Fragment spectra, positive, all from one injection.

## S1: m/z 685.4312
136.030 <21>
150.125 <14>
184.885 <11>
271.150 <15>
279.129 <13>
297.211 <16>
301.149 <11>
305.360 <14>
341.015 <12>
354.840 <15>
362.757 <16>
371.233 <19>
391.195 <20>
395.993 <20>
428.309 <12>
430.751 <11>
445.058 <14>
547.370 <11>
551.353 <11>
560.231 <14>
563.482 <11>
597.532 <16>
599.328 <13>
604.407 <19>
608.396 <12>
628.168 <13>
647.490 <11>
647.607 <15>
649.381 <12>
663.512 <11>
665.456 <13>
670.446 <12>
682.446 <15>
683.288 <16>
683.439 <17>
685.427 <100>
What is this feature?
Tentative composition C42H63NaO4P+. This ion alone may not settle the call. Observed at 438 s.

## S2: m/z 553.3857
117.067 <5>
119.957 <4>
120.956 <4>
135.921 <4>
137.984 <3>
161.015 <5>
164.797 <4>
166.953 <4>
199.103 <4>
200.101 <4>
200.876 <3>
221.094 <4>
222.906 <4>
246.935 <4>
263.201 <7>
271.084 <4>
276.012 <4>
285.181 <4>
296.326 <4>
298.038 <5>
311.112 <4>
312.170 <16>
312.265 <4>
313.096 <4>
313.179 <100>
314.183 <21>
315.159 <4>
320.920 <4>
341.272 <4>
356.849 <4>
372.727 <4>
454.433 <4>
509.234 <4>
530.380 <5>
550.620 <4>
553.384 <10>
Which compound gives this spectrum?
[M+Na]+ of C33H54O5; a weak lead is vitamin e succinate, Cc1c(C)c2c(c(C)c1OC(=O)CCC(=O)O)CCC(C)(CCCC(C)CCCC(C)CCCC(C)C)O2 or something close to it. (p = 0.60). Observed at 426 s.
Ranked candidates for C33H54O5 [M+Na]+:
- vitamin e succinate, Cc1c(C)c2c(c(C)c1OC(=O)CCC(=O)O)CCC(C)(CCCC(C)CCCC(C)CCCC(C)C)O2: 60%
- none of these: 40%
Peaks:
- 263.201: C17H27O2+
- 553.384: precursor

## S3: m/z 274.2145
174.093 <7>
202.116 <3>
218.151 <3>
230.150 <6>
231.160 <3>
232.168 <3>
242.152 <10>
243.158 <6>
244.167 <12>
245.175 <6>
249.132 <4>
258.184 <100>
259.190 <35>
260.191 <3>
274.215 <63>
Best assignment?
Likely formula C18H27NO ([M+H]+, ion C18H28NO+). (p = 0.87). Observed at 425 s.
Ranked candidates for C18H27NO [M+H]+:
- 5,7-ditert-butyl-2-propan-2-yl-1,3-benzoxazole, CC(C)c1nc2cc(C(C)(C)C)cc(C(C)(C)C)c2o1: 28%
- CC(C)(C)c1cc(C2=NCCC2)cc(C(C)(C)C)c1O (in silico): 13%
- 4,7-ditert-butyl-5-propan-2-ylfuro[2,3-c]pyridine, CC(C)c1nc(C(C)(C)C)c2occc2c1C(C)(C)C: 3%
- none of these: 56%
Peaks:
- 244.167: C16H22NO+ loss of C2H6
- 258.184: C17H24NO+ loss of CH4
- 274.215: precursor

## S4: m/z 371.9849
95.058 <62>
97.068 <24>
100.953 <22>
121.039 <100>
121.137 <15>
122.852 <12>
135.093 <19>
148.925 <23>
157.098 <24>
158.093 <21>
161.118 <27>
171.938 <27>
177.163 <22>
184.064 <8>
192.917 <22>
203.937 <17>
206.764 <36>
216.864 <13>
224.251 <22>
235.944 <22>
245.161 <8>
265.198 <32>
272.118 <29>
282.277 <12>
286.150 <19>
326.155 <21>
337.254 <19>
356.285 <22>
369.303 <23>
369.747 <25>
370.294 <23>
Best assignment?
[M+H]+ of C13H10ClN3O4S2; best candidate, uncertain: Lornoxicam, CN1C(C(=O)Nc2ccccn2)=C(O)c2sc(Cl)cc2S1(=O)=O. Much of the strong signal is not assigned to this ion. Observed at 427 s.

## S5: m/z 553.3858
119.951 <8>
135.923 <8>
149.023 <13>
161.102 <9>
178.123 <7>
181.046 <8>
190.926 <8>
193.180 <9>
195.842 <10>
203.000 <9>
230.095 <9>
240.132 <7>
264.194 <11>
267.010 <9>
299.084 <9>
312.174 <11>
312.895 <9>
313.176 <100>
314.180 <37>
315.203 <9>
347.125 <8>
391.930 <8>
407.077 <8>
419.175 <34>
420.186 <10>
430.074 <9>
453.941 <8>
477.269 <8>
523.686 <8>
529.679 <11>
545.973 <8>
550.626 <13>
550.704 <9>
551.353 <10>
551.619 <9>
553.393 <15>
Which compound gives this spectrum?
Tentative composition C33H54NaO5+. This scan alone may not settle the call. Observed at 422 s.

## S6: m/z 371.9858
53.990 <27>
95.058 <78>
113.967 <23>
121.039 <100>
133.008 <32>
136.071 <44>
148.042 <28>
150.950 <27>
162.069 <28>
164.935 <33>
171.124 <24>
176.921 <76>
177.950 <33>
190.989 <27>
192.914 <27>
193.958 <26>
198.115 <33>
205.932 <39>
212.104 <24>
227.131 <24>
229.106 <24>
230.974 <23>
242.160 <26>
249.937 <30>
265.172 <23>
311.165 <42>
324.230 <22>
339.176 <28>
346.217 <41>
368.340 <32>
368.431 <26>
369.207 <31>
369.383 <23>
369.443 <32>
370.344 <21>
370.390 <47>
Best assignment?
[M+H]+ of C13H10ClN3O4S2; best candidate, uncertain: Lornoxicam, CN1C(C(=O)Nc2ccccn2)=C(O)c2sc(Cl)cc2S1(=O)=O. Observed at 449 s.

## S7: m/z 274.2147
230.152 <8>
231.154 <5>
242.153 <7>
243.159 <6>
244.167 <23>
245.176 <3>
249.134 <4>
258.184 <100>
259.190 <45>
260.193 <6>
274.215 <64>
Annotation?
Likely formula C18H27NO ([M+H]+, ion C18H28NO+). This scan alone may not settle the call. (p = 0.82). Observed at 423 s.
Ranked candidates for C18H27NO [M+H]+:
- 5,7-ditert-butyl-2-propan-2-yl-1,3-benzoxazole, CC(C)c1nc2cc(C(C)(C)C)cc(C(C)(C)C)c2o1: 25%
- CC(C)(C)c1cc(C2=NCCC2)cc(C(C)(C)C)c1O (in silico): 12%
- 4,7-ditert-butyl-5-propan-2-ylfuro[2,3-c]pyridine, CC(C)c1nc(C(C)(C)C)c2occc2c1C(C)(C)C: 3%
- none of these: 60%
Peaks:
- 230.152: C15H20NO+ loss of C3H8
- 244.167: C16H22NO+ loss of C2H6
- 258.184: C17H24NO+ loss of CH4
- 274.215: precursor

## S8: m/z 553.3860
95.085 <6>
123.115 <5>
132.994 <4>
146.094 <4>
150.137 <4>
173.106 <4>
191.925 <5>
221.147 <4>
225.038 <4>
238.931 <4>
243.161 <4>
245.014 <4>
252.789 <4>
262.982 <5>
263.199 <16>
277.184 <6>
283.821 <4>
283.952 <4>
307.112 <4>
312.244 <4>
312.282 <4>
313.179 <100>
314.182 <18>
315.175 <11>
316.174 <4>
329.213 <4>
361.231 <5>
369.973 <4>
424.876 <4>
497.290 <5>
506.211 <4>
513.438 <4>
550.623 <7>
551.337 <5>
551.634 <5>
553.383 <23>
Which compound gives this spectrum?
[M+Na]+ of C33H54O5; a weak lead is vitamin e succinate, Cc1c(C)c2c(c(C)c1OC(=O)CCC(=O)O)CCC(C)(CCCC(C)CCCC(C)CCCC(C)C)O2 or something close to it. (p = 0.61). Observed at 429 s.
Ranked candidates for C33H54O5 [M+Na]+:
- vitamin e succinate, Cc1c(C)c2c(c(C)c1OC(=O)CCC(=O)O)CCC(C)(CCCC(C)CCCC(C)CCCC(C)C)O2: 61%
- none of these: 39%
Peaks:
- 95.085: C7H11+
- 243.161: C13H23O4+
- 361.231: C20H34NaO4+
- 553.383: precursor

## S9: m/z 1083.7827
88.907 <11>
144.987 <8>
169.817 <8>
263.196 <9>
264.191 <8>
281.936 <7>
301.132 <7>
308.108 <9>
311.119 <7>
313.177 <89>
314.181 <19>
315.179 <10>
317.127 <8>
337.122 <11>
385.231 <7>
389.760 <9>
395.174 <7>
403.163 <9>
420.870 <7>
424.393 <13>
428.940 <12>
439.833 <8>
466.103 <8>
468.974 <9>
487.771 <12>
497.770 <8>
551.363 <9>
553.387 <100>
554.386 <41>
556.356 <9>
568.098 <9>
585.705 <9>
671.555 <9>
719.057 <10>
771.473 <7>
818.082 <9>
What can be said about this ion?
Tentative composition C66H108NaO10+. This ion alone may not settle the call. Much of the strong signal is not assigned to this ion. Observed at 427 s.

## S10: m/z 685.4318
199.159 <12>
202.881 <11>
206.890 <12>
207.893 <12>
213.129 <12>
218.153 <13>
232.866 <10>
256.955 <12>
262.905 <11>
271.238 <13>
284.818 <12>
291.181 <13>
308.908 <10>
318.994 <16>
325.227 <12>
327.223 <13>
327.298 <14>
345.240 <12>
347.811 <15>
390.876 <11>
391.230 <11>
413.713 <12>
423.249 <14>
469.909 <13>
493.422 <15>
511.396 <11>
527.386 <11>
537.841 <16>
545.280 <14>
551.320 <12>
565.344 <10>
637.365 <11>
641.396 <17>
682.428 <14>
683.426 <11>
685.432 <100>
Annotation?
Tentative composition C42H63NaO4P+. This ion alone may not settle the call. Observed at 436 s.

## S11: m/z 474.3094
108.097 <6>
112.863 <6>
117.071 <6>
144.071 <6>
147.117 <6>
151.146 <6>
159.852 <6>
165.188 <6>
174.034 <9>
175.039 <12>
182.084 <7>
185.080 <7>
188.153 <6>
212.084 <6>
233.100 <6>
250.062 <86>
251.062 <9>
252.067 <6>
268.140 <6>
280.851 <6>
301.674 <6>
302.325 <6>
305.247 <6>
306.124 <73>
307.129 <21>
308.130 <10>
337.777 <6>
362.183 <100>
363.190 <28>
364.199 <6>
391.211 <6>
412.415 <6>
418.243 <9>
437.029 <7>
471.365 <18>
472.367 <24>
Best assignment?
Tentative composition C28H45NO3P+. This scan alone may not settle the call. (p = 0.69). Observed at 444 s.
Ranked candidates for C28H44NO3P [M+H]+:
- CC(C)(C)c1ccc(OP(N)(=O)Oc2ccc(C(C)(C)C)cc2C(C)(C)C)c(C(C)(C)C)c1 (in silico): 10%
- none of these: 90%
Peaks:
- 117.071: C9H9+
- 147.117: C11H15+
- 306.124: C16H21NO3P+
- 362.183: C20H29NO3P+
- 364.199: C20H31NO3P+

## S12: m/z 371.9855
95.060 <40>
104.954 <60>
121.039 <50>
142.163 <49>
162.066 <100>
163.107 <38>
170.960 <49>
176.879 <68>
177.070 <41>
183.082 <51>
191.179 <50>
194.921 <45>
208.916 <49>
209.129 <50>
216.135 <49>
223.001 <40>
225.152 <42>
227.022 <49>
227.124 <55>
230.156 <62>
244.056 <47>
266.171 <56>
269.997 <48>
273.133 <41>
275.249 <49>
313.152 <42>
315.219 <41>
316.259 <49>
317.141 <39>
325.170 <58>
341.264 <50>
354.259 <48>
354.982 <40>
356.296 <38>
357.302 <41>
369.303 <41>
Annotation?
[M+H]+ of C13H10ClN3O4S2; best candidate, uncertain: Lornoxicam, CN1C(C(=O)Nc2ccccn2)=C(O)c2sc(Cl)cc2S1(=O)=O. Much of the strong signal is not assigned to this ion. Observed at 431 s.

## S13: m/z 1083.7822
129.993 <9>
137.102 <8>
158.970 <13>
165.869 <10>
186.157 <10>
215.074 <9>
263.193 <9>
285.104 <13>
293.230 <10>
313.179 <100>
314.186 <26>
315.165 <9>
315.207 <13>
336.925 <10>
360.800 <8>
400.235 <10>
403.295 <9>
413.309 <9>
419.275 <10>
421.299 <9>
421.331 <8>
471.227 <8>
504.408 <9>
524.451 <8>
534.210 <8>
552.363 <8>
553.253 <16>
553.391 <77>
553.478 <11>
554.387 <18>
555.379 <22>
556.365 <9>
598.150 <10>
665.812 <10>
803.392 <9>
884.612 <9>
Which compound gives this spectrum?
Tentative composition C66H108NaO10+. This ion alone may not settle the call. Much of the strong signal is not assigned to this ion. Observed at 426 s.

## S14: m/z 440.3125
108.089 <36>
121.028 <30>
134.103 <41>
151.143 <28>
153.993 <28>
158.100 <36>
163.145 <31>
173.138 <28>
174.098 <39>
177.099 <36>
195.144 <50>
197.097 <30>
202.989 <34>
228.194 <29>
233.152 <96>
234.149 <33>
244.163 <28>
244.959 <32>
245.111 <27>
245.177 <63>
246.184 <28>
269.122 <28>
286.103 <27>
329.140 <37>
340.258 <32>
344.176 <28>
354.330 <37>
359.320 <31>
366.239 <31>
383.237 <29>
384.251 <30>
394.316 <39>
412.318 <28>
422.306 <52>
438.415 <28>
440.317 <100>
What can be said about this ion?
Tentative composition C28H42NO3+. This scan alone may not settle the call. Much of the strong signal is not assigned to this ion. Observed at 441 s.

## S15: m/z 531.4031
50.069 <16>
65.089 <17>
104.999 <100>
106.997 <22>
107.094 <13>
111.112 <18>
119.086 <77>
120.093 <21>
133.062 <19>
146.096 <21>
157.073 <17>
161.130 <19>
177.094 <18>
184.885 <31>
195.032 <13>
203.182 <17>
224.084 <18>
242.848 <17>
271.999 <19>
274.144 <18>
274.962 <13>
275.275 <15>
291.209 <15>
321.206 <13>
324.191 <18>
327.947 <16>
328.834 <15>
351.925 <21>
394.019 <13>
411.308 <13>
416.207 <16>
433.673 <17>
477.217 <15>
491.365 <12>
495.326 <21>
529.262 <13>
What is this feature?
Tentative composition C30H59O5S+. This scan alone may not settle the call. Observed at 422 s.

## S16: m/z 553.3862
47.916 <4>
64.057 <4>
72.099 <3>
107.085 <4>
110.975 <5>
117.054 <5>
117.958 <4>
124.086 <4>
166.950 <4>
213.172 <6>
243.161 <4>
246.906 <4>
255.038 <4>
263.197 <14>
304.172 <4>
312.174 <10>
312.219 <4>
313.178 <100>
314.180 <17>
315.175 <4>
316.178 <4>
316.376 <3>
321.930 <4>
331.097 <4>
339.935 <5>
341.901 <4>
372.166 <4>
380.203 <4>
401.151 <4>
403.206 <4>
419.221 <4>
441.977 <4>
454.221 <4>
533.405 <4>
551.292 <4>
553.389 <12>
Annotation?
[M+Na]+ of C33H54O5; a weak lead is vitamin e succinate, Cc1c(C)c2c(c(C)c1OC(=O)CCC(=O)O)CCC(C)(CCCC(C)CCCC(C)CCCC(C)C)O2 or something close to it. This scan alone may not settle the call. (p = 0.56). Observed at 428 s.
Ranked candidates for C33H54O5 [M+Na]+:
- vitamin e succinate, Cc1c(C)c2c(c(C)c1OC(=O)CCC(=O)O)CCC(C)(CCCC(C)CCCC(C)CCCC(C)C)O2: 56%
- none of these: 44%
Peaks:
- 117.054: C5H9O3+
- 263.197: C15H28NaO2+
- 553.389: precursor

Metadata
Acquired on: maXis
Sample metadata: run type: standard; extract: methanol; dose: 10 µM
Project: NIH Pharmacologically Active Library
Repository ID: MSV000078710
